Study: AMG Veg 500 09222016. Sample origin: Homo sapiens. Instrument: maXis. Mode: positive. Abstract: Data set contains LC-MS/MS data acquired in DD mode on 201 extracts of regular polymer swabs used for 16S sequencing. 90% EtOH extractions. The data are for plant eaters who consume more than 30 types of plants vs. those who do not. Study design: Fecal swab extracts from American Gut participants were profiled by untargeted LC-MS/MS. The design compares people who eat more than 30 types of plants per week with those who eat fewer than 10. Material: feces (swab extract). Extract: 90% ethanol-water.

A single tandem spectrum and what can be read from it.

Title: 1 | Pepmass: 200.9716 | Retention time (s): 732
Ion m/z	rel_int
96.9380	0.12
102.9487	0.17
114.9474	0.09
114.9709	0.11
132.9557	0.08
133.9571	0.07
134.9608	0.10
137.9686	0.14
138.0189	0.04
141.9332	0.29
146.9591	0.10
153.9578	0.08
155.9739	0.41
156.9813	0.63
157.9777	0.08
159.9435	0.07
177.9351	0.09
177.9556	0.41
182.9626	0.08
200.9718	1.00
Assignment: Likely inorganic or metal-containing ion. A better scan would help confirm this. (p = 0.78)
